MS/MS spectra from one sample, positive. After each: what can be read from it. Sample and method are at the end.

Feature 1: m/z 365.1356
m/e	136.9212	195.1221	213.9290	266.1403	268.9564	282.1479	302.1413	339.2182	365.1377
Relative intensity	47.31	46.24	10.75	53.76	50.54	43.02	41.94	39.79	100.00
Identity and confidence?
Composition C20H22NaO5+; not identified further. This ion alone may not settle the call. Some main peaks are unassigned, so the spectrum may be mixed. Retention 0.9 min.

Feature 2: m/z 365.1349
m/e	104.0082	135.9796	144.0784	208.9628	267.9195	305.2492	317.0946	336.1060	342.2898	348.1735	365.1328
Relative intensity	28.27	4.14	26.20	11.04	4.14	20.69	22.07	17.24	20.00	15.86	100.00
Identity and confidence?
Ion formula probably C20H22NaO5+. This ion alone may not settle the call. Retention 2.1 min.

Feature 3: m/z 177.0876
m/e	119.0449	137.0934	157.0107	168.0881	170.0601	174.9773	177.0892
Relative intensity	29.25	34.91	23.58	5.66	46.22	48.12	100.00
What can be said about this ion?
Composition C9H14NaO2+; not identified further. This ion alone may not settle the call. Retention 4.8 min.

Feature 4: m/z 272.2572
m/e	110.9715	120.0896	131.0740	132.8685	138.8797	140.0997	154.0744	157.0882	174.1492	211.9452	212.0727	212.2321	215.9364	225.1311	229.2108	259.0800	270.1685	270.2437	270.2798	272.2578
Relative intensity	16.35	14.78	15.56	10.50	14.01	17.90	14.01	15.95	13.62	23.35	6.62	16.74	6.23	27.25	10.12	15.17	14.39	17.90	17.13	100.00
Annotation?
Ion formula probably C16H34NO2+. This scan alone may not settle the call. Some main peaks are unassigned, so the spectrum may be mixed. Retention 5.2 min.

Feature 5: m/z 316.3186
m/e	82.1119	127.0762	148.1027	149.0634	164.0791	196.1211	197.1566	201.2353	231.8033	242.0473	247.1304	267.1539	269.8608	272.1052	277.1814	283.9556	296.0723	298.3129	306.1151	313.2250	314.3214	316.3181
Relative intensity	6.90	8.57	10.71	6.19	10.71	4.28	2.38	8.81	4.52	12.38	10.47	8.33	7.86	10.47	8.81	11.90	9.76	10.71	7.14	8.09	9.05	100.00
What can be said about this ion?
Ion formula probably C19H42NO2+. This scan alone may not settle the call. Retention 5.7 min.

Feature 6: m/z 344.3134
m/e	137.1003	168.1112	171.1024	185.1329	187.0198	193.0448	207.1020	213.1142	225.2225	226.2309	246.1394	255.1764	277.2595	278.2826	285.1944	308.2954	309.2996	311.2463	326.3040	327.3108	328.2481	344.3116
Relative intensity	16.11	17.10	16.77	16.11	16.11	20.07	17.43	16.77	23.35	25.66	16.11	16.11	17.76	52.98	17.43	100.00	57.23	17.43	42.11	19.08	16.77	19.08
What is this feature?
Ion formula probably C20H42NO3+. Retention 5.8 min.

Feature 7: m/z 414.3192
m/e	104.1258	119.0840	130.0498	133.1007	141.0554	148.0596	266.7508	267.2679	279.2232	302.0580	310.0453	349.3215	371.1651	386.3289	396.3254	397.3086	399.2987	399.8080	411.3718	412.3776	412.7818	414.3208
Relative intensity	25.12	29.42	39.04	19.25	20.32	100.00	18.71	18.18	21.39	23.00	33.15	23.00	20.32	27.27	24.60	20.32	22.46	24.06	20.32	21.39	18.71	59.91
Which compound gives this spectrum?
Tentatively Glu-C18:0, CCCCCCCCCCCCCCCCCC(=O)NC(CCC(=O)O)C(=O)O or a related isomer (C23H43NO5, [M+H]+). Retention 7.5 min.

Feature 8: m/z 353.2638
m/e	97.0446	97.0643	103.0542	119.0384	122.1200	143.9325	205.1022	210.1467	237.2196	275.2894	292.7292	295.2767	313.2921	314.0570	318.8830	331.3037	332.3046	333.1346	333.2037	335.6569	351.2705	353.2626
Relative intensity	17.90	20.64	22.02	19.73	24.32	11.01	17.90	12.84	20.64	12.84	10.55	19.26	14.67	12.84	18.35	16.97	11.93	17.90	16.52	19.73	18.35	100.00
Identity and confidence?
Ion formula probably C19H38NaO4+. This ion alone may not settle the call. Some main peaks are unassigned, so the spectrum may be mixed. Retention 7.5 min.

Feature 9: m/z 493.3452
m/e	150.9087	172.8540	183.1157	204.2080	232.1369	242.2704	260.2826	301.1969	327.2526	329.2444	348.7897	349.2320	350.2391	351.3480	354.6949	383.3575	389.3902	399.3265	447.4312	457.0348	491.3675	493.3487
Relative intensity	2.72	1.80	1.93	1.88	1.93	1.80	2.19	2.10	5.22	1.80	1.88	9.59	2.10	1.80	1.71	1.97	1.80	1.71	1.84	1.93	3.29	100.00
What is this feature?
Ion formula probably C27H50NaO6+. This ion alone may not settle the call. Retention 9.4 min.

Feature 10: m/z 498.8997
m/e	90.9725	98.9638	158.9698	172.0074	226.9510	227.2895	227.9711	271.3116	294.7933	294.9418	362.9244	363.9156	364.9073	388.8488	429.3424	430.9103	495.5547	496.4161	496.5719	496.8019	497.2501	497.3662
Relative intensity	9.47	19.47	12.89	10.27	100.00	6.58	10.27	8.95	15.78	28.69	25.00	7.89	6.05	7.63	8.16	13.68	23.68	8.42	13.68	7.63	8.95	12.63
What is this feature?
Likely inorganic or metal-containing ion. Confidence 0.65. Retention 9.9 min.

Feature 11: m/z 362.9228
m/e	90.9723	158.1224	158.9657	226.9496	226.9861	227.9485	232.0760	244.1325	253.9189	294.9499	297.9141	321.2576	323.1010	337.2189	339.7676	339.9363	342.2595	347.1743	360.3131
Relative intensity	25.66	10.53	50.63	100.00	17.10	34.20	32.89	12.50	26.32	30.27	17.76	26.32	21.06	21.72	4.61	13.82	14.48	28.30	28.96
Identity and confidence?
Likely inorganic or metal-containing ion. This scan alone may not settle the call. Confidence 0.78. Retention 10.0 min.

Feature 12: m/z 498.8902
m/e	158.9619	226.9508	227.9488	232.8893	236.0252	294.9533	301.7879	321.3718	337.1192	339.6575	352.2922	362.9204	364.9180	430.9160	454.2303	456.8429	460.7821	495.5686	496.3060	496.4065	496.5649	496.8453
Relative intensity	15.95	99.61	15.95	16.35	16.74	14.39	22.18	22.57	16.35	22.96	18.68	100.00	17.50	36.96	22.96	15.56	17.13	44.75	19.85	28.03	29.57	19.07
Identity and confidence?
Likely inorganic or metal-containing ion. Confidence 0.65. Retention 10.0 min.

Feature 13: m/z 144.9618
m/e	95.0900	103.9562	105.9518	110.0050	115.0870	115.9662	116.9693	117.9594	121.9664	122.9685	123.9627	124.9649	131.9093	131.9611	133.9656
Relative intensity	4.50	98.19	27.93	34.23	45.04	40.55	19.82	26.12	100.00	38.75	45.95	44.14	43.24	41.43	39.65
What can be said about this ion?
Likely inorganic or metal-containing ion. Confidence 0.65. Retention 10.2 min.

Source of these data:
Sample origin: Homo sapiens
MS platform: maXis
Run details: extract: ethanol-water (1:1); method: electrospray ionization (positive), C18 reverse phase, maXis Impact; material: skin swab; clinical group: healthy
Dataset: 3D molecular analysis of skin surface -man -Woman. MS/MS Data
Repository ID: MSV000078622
